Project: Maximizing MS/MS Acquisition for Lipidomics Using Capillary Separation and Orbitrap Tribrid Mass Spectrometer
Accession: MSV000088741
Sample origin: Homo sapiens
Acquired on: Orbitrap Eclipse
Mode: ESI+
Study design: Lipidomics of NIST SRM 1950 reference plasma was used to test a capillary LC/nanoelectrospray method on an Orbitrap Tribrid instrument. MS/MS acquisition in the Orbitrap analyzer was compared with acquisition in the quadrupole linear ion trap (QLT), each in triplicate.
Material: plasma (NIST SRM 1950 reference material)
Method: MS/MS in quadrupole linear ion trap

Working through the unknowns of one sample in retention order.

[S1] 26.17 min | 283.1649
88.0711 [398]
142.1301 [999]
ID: Ion formula probably C14H23N2O4+. A better scan would help confirm this. Much of the strong signal is not assigned to this ion.

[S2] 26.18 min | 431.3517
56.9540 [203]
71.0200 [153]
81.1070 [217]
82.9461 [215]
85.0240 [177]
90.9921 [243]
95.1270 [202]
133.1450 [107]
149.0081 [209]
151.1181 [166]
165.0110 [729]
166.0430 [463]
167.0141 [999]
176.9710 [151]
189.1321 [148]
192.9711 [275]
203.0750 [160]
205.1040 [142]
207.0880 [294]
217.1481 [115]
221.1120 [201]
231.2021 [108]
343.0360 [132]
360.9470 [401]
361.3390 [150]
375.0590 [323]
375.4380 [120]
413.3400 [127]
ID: Mass differences fit H2O to 413.3400.

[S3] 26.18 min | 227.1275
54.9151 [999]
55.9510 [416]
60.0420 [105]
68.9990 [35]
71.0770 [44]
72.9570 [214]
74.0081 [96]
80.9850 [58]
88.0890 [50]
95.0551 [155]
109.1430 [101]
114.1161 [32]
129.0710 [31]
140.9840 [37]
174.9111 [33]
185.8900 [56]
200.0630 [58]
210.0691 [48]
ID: Ion formula probably C12H19O4+. A better scan would help confirm this. Much of the strong signal is not assigned to this ion.

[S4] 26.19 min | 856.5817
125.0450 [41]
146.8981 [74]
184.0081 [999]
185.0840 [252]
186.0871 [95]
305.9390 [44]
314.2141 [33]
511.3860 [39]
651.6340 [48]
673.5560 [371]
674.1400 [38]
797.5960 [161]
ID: Ion formula probably C48H84NNaO8P+. A better scan would help confirm this.

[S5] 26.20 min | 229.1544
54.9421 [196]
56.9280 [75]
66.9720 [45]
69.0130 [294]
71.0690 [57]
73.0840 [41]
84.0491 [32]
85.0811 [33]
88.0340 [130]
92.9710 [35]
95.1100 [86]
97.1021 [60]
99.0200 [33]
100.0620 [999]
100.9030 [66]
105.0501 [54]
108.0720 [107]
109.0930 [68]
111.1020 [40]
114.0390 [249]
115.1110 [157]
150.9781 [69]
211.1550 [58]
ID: Ion formula probably C11H21N2O3+. A better scan would help confirm this. Confidence 0.77.
Peaks: 115.1110 C7H15O+

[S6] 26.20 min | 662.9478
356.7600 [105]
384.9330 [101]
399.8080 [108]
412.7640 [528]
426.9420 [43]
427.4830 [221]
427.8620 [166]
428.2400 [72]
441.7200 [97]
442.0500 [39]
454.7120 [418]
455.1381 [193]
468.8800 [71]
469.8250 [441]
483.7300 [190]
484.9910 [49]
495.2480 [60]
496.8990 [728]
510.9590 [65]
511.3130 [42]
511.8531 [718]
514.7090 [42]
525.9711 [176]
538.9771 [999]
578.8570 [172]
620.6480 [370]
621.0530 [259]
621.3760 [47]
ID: Likely inorganic or metal-containing ion. Confidence 0.65.

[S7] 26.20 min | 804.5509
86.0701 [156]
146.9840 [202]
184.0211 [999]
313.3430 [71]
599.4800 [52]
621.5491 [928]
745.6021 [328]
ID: Ion formula probably C46H79NO8P+. A better scan would help confirm this.

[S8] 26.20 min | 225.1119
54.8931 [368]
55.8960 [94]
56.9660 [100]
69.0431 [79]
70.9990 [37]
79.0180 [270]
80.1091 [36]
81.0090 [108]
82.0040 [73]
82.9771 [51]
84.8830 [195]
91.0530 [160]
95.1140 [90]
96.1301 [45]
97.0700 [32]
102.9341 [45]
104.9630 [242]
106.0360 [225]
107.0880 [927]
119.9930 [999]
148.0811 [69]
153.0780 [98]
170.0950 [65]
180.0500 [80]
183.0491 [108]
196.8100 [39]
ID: Composition C12H17O4+; not identified further. A better scan would help confirm this. Much of the strong signal is not assigned to this ion.

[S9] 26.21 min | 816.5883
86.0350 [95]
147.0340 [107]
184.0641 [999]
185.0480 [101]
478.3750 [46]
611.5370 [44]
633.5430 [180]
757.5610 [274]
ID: Ion formula probably C46H84NNaO7P+. Likely class: Glycerophospholipids. A better scan would help confirm this. Confidence 0.72.

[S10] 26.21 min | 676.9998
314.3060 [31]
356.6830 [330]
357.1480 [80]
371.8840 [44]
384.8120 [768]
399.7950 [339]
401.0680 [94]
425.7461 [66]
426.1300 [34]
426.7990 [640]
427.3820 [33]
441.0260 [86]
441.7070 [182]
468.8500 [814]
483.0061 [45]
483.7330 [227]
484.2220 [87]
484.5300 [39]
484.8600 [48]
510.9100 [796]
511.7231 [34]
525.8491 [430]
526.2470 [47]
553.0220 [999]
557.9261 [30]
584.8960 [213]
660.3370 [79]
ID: Likely inorganic or metal-containing ion. Confidence 0.65.

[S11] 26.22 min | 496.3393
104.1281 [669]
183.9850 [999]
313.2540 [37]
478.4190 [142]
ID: Ion formula probably C24H51NO7P+. A better scan would help confirm this. Much of the strong signal is not assigned to this ion.

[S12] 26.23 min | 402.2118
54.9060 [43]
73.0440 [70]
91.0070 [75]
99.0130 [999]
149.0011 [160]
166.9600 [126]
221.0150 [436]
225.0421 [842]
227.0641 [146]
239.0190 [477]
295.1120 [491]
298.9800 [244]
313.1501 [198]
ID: Likely siloxane background ion. A better scan would help confirm this. Confidence 0.93.

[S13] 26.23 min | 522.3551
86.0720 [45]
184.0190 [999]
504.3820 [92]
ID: Composition C26H53NO7P+; not identified further. A better scan would help confirm this. Much of the strong signal is not assigned to this ion.

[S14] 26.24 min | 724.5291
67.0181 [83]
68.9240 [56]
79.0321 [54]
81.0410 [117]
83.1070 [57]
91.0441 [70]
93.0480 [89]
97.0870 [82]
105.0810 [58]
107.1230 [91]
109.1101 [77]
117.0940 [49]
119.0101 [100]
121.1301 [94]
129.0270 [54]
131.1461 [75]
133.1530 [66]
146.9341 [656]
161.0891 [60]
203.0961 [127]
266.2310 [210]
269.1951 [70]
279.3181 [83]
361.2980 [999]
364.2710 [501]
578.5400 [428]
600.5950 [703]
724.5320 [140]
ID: Ion formula probably C41H75NO7P+. A better scan would help confirm this.

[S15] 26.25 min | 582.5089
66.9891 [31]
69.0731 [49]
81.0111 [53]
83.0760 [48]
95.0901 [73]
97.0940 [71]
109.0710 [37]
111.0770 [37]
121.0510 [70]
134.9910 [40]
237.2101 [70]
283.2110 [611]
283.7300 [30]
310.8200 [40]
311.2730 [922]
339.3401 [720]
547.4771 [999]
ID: Ion formula probably C35H68NO5+.

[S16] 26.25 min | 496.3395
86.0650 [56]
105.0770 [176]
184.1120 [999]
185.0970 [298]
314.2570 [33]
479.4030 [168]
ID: Composition C24H51NO7P+; not identified further. Likely class: Glycerophospholipids. A better scan would help confirm this. Confidence 0.97.
Peaks: 184.1120 C13H14N+

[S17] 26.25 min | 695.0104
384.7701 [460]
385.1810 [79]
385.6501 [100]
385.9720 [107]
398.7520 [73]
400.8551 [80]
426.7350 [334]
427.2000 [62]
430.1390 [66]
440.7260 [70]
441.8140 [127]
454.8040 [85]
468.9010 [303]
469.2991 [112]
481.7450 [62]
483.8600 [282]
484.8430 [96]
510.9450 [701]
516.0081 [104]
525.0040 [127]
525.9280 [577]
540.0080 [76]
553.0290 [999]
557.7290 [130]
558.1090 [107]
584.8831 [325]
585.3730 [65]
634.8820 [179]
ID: Likely inorganic or metal-containing ion. Confidence 0.65.

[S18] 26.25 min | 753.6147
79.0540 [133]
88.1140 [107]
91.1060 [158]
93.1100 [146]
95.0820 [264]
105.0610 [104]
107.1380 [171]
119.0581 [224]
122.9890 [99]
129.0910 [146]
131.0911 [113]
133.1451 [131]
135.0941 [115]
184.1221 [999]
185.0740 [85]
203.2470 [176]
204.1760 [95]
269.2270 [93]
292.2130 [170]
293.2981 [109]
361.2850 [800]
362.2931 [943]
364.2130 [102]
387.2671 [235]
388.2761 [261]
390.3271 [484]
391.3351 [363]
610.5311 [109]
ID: No confident match or formula.

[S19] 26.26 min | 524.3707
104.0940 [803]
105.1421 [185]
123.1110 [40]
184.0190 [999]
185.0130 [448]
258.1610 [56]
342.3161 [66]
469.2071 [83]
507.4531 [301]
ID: Composition C26H55NO7P+; not identified further. A better scan would help confirm this. Much of the strong signal is not assigned to this ion.
